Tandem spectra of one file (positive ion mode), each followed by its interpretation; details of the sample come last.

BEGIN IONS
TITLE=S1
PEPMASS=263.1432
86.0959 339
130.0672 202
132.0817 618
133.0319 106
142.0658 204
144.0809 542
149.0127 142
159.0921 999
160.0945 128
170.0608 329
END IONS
Small ions: 86.0959 C5H12N+. Formula: undetermined. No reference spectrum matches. RT 1.1 min.

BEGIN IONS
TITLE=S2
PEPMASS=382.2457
86.0966 55 C5H12N+
110.0713 999 C5H8N3+
111.0745 63
138.0671 66 C6H8N3O+
178.1349 516
179.1375 62
206.1292 47 C11H16N3O+
223.1566 632 C13H21NO2+•
224.1594 81
251.1510 118 C12H19N4O2+
END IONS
[M+H]+ of C18H31N5O4; a weak lead is CCC(C)C(NC(=O)C(NC(=O)C(N)Cc1cnc[nH]1)C(C)CC)C(=O)O or something close to it. Likely class: Polypeptides. RT 1.4 min.
Ranked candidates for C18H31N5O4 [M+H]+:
  CC(C)CC(NC(=O)C(CC(C)C)NC(=O)C(N)Cc1cnc[nH]1)C(=O)O: 16%
  CCC(C)C(NC(=O)C(CC(C)C)NC(=O)C(N)Cc1cnc[nH]1)C(=O)O: 8%
  CCC(C)C(NC(=O)C(NC(=O)C(N)Cc1cnc[nH]1)C(C)CC)C(=O)O: 8%
  CCC(C)C(NC(=O)C(N)Cc1cnc[nH]1)C(=O)NC(CC(C)C)C(=O)O: 6%
  something else: 62%

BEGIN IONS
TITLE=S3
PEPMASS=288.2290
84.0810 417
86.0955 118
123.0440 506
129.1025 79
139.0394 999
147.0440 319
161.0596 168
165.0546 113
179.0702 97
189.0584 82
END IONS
Small ions: 129.1025 C6H13N2O+, 84.0810 C5H10N+. Formula: undetermined. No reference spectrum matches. RT 1.7 min.

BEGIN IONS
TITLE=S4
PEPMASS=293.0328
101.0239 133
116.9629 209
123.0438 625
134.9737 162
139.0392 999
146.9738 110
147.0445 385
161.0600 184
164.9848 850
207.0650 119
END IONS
Mass differences fit C6H10O4 to 146.9738. Small ions: 139.0392 C7H7O3+, 101.0239 C4H5O3+. Formula: undetermined. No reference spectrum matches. RT 1.6 min.

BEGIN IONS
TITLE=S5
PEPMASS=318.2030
72.0806 150 C4H10N+
84.0438 82 C4H6NO+
86.0959 999 C5H12N+
116.0712 117 C5H10NO2+
130.0860 106 C6H12NO2+
143.1182 411 C7H15N2O+
173.1291 128 C8H17N2O2+
185.1657 232 C10H21N2O+
197.1285 76 C10H17N2O2+
200.1301 111 C13H16N2+•
END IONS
Likely formula C14H27N3O5 ([M+H]+, ion C14H28N3O5+). A better scan would help confirm this. RT 0.5 min.
Ranked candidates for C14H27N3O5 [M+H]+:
  Leu-Val-Ser, CC(C)CC(N)C(=O)NC(C(=O)NC(CO)C(=O)O)C(C)C: 16%
  Leu-Ser-Val, CC(C)CC(N)C(=O)NC(CO)C(=O)NC(C(=O)O)C(C)C: 7%
  Ser-Leu-Val, CC(C)CC(NC(=O)C(N)CO)C(=O)NC(C(=O)O)C(C)C: 4%
  Val-Leu-Ser, CC(C)CC(NC(=O)C(N)C(C)C)C(=O)NC(CO)C(=O)O: 4%
  Ile-Val-Ser, CCC(C)C(N)C(=O)NC(C(=O)NC(CO)C(=O)O)C(C)C: 4%
  something else: 65%

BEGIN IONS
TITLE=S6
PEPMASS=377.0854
131.0021 98
135.0455 137
145.0272 91
149.0121 93
163.0394 999 C9H7O3+
185.0201 98 C9H6NaO3+
197.0446 102 C9H9O5+
215.0532 152 C7H12NaO6+
323.0667 101
377.0864 698 C16H18NaO9+ (precursor)
END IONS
[M+Na]+ of C16H18O9; best candidate, uncertain: Chlorogenic Acid, O=C(C=Cc1ccc(O)c(O)c1)OC1CC(O)(C(=O)O)CC(O)C1O. RT 2.0 min.
Ranked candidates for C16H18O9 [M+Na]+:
  Chlorogenic Acid, O=C(C=Cc1ccc(O)c(O)c1)OC1CC(O)(C(=O)O)CC(O)C1O: 53%
  Cryptochlorogenic acid, O=C(C=Cc1ccc(O)c(O)c1)OC1C(O)CC(O)(C(=O)O)CC1O: 13%
  1-Caffeoylquinic acid, O=C(C=Cc1ccc(O)c(O)c1)OC1(C(=O)O)CC(O)C(O)C(O)C1: 5%
  something else: 29%

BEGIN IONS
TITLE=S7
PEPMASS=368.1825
110.0715 108 C5H8N3+
120.0806 388 C8H10N+
136.0760 173 C8H10NO+
157.0619 127
158.0824 186
159.1135 999 C7H15N2O2+
166.0874 145
175.0736 123 C9H9N3O+•
178.1333 119 C10H16N3+
182.0818 112 C9H12NO3+
END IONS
Ion formula probably C17H26N3O6+. RT 1.1 min.

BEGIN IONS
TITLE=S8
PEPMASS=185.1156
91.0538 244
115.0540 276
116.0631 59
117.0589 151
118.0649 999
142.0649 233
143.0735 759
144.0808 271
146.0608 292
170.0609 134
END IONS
Ion formula probably C8H18NaO3+. Possibly formed in the source. Much of the strong signal is not assigned to this ion. RT 0.9 min.

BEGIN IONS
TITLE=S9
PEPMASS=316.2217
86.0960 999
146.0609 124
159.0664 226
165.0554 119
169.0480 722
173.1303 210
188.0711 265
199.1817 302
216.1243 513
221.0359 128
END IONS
Small ions: 86.0960 C5H12N+. Formula: undetermined. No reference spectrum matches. RT 1.6 min.

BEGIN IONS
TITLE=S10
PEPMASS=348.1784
86.0957 525 C5H12N+
141.1021 158 C7H13N2O+
156.1014 219 C8H14NO2+
164.9858 200
168.1035 108
186.1136 999 C9H16NO3+
187.1161 161
201.1244 915 C9H17N2O3+
202.1256 110
204.1254 136 C12H16N2O+•
END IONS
Likely formula C14H25N3O7 ([M+H]+, ion C14H26N3O7+). Likely class: Polypeptides. RT 0.7 min.

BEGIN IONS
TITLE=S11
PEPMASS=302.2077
72.0808 263 C4H10N+
86.0960 999 C5H12N+
87.1008 56
102.0909 154 C5H12NO+
116.0709 55 C5H10NO2+
123.1148 80
159.1138 154 C7H15N2O2+
185.1651 432 C10H21N2O+
189.1239 176 C8H17N2O3+
245.1302 83
END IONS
[M+H]+ of C14H27N3O4; a weak lead is Val-Ala-Ile, CCC(C)C(NC(=O)C(C)NC(=O)C(N)C(C)C)C(=O)O or something close to it. Likely class: Polypeptides. RT 0.8 min.

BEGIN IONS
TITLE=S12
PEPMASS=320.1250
130.0648 285 C9H8N+
132.0824 117
143.0458 83 C5H7N2O3+
144.0807 115 C10H10N+
146.0603 475 C9H8NO+
158.0846 61
159.0924 197 C10H11N2+
170.0618 126
188.0715 999 C11H10NO2+
189.0734 136
END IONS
[M+H]+ of C15H17N3O5; a weak lead is aspartyltryptophan, NC(CC(=O)O)C(=O)NC(Cc1c[nH]c2ccccc12)C(=O)O or something close to it. Likely class: Carboxylic acids and derivatives. RT 1.8 min.
Ranked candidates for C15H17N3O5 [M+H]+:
  aspartyltryptophan, NC(CC(=O)O)C(=O)NC(Cc1c[nH]c2ccccc12)C(=O)O: 62%
  NC(CC(=O)NC(Cc1c[nH]c2ccccc12)C(=O)O)C(=O)O: 4%
  something else: 34%

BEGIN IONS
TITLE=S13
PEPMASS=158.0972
84.0153 158
93.0202 504
112.0282 123
115.0537 120 C9H7+ loss of C2H5N
117.0565 139 C8H7N+•
130.0661 145 C9H8N+ loss of C2H4
143.0735 999 C10H9N+•
144.0777 170
149.0127 110
158.0965 179 C11H12N+ (precursor)
END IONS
Likely formula C11H11N ([M+H]+, ion C11H12N+). A better scan would help confirm this. RT 1.9 min.

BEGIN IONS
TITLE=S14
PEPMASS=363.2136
86.0965 144 C5H12N+
150.0914 269 C9H12NO+
164.1071 166 C10H14NO+
172.1151 260
182.1191 144
186.1133 637 C9H16NO3+
200.1290 999 C10H18NO3+
217.1376 173
218.1376 165
309.1826 417
END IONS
Likely formula C16H30N2O7 ([M+H]+, ion C16H31N2O7+). A better scan would help confirm this. RT 1.3 min.

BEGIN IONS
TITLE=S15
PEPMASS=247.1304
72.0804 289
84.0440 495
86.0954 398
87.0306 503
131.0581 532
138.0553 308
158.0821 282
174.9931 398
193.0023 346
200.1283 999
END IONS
Small ions: 84.0440 C4H6NO+, 72.0804 C4H10N+. Formula: undetermined. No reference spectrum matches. RT 0.4 min.

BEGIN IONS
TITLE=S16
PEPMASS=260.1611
83.0599 153 C4H7N2+
84.0439 999 C4H6NO+
86.0958 915 C5H12N+
102.0540 206
129.0664 117 C5H9N2O2+
132.1024 370 C6H14NO2+
143.1182 242 C7H15N2O+
196.1451 176 C10H18N3O+ loss of CH2O2 + H2O
197.1300 425
242.1518 277
END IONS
[M+H]+ of C11H21N3O4; a weak lead is Gln-Leu, CC(C)CC(NC(=O)C(N)CCC(N)=O)C(=O)O or something close to it. Likely class: Carboxylic acids and derivatives. RT 0.6 min.
Ranked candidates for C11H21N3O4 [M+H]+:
  Gln-Leu, CC(C)CC(NC(=O)C(N)CCC(N)=O)C(=O)O: 53%
  Gln-Ile, CCC(C)C(NC(=O)C(N)CCC(N)=O)C(=O)O: 5%
  something else: 42%

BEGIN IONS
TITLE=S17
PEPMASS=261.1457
86.0958 165 C5H12N+
87.0308 131
98.0961 69 C6H12N+
128.1071 105 C7H14NO+
131.0581 231
144.0663 69 C6H10NO3+
182.1185 120 C10H16NO2+ loss of CH5NO3
200.1289 999 C10H18NO3+ loss of CH3NO2
228.1240 147
246.1333 158
END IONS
Ion formula probably C11H21N2O5+. RT 0.4 min.

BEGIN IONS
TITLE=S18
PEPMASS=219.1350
60.0443 155 C2H6NO+
86.0955 999 C5H12N+
90.0524 147
98.0237 174 C4H4NO2+
120.0816 531 C8H10N+ loss of CH9NO4
124.0751 214 C7H10NO+ loss of C2H9NO3
131.0011 241
132.1018 504 C6H14NO2+ loss of C3H5NO2
149.0125 236
173.1297 168
END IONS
Likely formula C9H18N2O4 ([M+H]+, ion C9H19N2O4+). Likely class: Carboxylic acids and derivatives. A better scan would help confirm this. RT 0.6 min.
Ranked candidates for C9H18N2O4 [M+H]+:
  Serylleucine, CC(C)CC(NC(=O)C(N)CO)C(=O)O: 30%
  Ser-Ile, CCC(C)C(NC(=O)C(N)CO)C(=O)O: 5%
  something else: 65%

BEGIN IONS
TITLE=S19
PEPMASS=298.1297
120.0809 609 C8H10N+
121.0842 170
131.0576 331
132.0809 476 C9H10N+
144.0812 272 C10H10N+
162.0925 175
216.1031 147
234.1138 999
262.1081 140 C14H16NO4+ loss of 2 H2O
280.1185 159 C14H18NO5+ loss of H2O
END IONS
Likely formula C14H19NO6 ([M+H]+, ion C14H20NO6+). Likely class: Carboxylic acids and derivatives. RT 0.5 min.
Ranked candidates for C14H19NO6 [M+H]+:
  O=C(O)C(Cc1ccccc1)NCC1(O)OCC(O)C1O: 28%
  O=CC(NC(Cc1ccccc1)C(=O)O)C(O)C(O)CO (in silico): 5%
  O=C(O)C(Cc1ccccc1)N=CC(O)C(O)C(O)CO (in silico): 3%
  something else: 64%

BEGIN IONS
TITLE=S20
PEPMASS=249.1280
86.0962 999 C5H12N+
88.0390 412 C3H6NO2+
104.0528 460 C4H10NS+
110.0231 311 C5H4NO2+
113.1076 513 C6H13N2+
132.1027 402 C6H14NO2+
141.1023 718 C7H13N2O+
155.1196 196
166.0881 197
201.1236 290 C9H17N2O3+ loss of CH4S
END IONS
Ion formula probably C10H21N2O3S+. Likely class: Carboxylic acids and derivatives. RT 0.6 min.

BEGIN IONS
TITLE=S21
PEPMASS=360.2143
86.0964 563 C5H12N+
164.1072 49 C10H14NO+
182.1186 51 C10H16NO2+
199.1819 139
200.1292 999 C10H18NO3+
201.1318 140
218.1409 194 C13H18N2O+•
247.1326 64 C15H19O3+
307.1682 59
325.1791 60
END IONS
Likely formula C16H29N3O6 ([M+H]+, ion C16H30N3O6+). A better scan would help confirm this. RT 1.5 min.
Ranked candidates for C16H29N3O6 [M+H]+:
  Leu-Leu-Asp, CC(C)CC(N)C(=O)NC(CC(C)C)C(=O)NC(CC(=O)O)C(=O)O: 13%
  something else: 87%

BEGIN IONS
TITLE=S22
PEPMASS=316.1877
70.0643 69 C4H8N+
86.0955 450 C5H12N+
116.0704 999 C5H10NO2+
141.1037 53
159.0777 101
167.0831 64
173.1293 201 C8H17N2O2+
185.0913 63 C8H13N2O3+
203.1035 411 C8H15N2O4+
213.1241 53 C10H17N2O3+
END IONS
Likely formula C14H25N3O5 ([M+H]+, ion C14H26N3O5+). A better scan would help confirm this. RT 1.0 min.
Ranked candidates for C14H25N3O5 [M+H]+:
  Ser-Pro-Ile, CCC(C)C(NC(=O)C1CCCN1C(=O)C(N)CO)C(=O)O: 27%
  Ser-Pro-Leu, CC(C)CC(NC(=O)C1CCCN1C(=O)C(N)CO)C(=O)O: 8%
  something else: 65%

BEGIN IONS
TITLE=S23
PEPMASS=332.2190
72.0803 295 C4H10N+
86.0961 999 C5H12N+
116.0712 300 C5H10NO2+
127.0871 263 C6H11N2O+
140.0703 190 C7H10NO2+
141.1030 347 C7H13N2O+
158.0817 300 C7H12NO3+
159.0924 311 C10H11N2+
185.1661 285
186.1240 582 C8H16N3O2+
END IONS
Ion formula probably C15H30N3O5+. A better scan would help confirm this. RT 0.8 min.
Ranked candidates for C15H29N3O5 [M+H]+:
  Leu-Ser-Ile, CCC(C)C(NC(=O)C(CO)NC(=O)C(N)CC(C)C)C(=O)O: 6%
  Leu-Val-Thr, CC(C)CC(N)C(=O)NC(C(=O)NC(C(=O)O)C(C)O)C(C)C: 5%
  Ile-Ser-Ile, CCC(C)C(N)C(=O)NC(CO)C(=O)NC(C(=O)O)C(C)CC: 4%
  Ile-Val-Thr, CCC(C)C(N)C(=O)NC(C(=O)NC(C(=O)O)C(C)O)C(C)C: 3%
  something else: 82%

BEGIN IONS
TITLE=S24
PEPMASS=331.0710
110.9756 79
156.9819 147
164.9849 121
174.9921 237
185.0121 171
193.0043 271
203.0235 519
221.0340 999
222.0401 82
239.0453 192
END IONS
Reads as metal adduct ion. RT 1.6 min.

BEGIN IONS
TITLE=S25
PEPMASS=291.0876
116.9631 103
123.0440 581 C7H7O2+
134.9740 75
139.0392 999 C7H7O3+
146.9743 74
147.0442 327 C9H7O2+
161.0603 159 C10H9O2+
164.9854 372
179.0704 66 C10H11O3+
207.0664 110
END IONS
Likely epicatechin, Oc1cc(O)c2c(c1)OC(c1ccc(O)c(O)c1)C(O)C2 or a close isomer (C15H14O6, [M+H]+). Likely class: Flavonoids. RT 1.7 min.
Ranked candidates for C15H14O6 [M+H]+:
  epicatechin, Oc1cc(O)c2c(c1)OC(c1ccc(O)c(O)c1)C(O)C2: 40%
  something else: 60%

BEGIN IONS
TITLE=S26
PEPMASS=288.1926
72.0806 546 C4H10N+
86.0974 100 C5H12N+
118.0850 51
135.0456 61
143.1181 999 C7H15N2O+
158.1188 112
163.0388 76
171.1130 79 C8H15N2O2+
173.0944 61
217.1552 110 C10H21N2O3+ loss of C3H5NO
END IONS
[M+H]+ of C13H25N3O4; a weak lead is Ala-Val-Val, CC(N)C(=O)NC(C(=O)NC(C(=O)O)C(C)C)C(C)C or something close to it. RT 0.9 min.
Ranked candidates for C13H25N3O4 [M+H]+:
  Ala-Val-Val, CC(N)C(=O)NC(C(=O)NC(C(=O)O)C(C)C)C(C)C: 60%
  something else: 40%

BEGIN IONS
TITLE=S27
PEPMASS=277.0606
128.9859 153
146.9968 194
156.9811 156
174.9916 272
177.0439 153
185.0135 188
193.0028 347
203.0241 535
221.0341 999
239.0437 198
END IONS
Reads as metal adduct ion. RT 1.6 min.

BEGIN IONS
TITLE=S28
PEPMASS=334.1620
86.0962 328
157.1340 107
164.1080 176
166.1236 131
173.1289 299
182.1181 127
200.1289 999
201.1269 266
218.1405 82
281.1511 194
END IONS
Small ions: 173.1289 C8H17N2O2+, 157.1340 C8H17N2O+, 86.0962 C5H12N+. Tentative formulas, best first: C13H24N3O7+ (score 0.16, explains 73%). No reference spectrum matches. RT 0.5 min.

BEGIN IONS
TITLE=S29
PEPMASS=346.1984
72.0808 168 C4H10N+
86.0959 654 C5H12N+
150.0919 147 C9H12NO+
168.1026 119 C9H14NO2+
185.1659 380 C10H21N2O+
186.1138 999
201.1242 278 C9H17N2O3+
204.1249 116 C12H16N2O+•
233.1142 129 C9H17N2O5+
295.1682 108
END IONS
Likely formula C15H27N3O6 ([M+H]+, ion C15H28N3O6+). RT 0.6 min.

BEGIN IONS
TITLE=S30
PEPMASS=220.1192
86.0946 90
90.0549 119 C3H8NO2+
95.0471 75
98.0217 85
103.0534 190 C8H7+
120.0805 999 C8H10N+
124.0762 224 C7H10NO+ loss of C2H8O4
131.0017 185
136.0618 104
149.0139 97
END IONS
[M+H]+ of C9H17NO5; best candidate, uncertain: pantothenic acid, CC(C)(CO)C(O)C(=O)NCCC(=O)O. A better scan would help confirm this. RT 0.6 min.
Ranked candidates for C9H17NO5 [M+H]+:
  pantothenic acid, CC(C)(CO)C(O)C(=O)NCCC(=O)O: 61%
  3-[(3,5-dihydroxy-3-methylpentanoyl)amino]propanoic acid, CC(O)(CCO)CC(=O)NCCC(=O)O: 8%
  3-[(2,4-dihydroxy-4-methylpentanoyl)amino]propanoic acid, CC(C)(O)CC(O)C(=O)NCCC(=O)O: 4%
  3-[(2,5-dihydroxy-4-methylpentanoyl)amino]propanoic acid, CC(CO)CC(O)C(=O)NCCC(=O)O: 4%
  something else: 23%

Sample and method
Organism: Malus domestica
MS platform: maXis
Extract: ethanol-water (9:1)
Material: apple cider
Method: maXis Impact HD, C18, positive
Strain: Granny
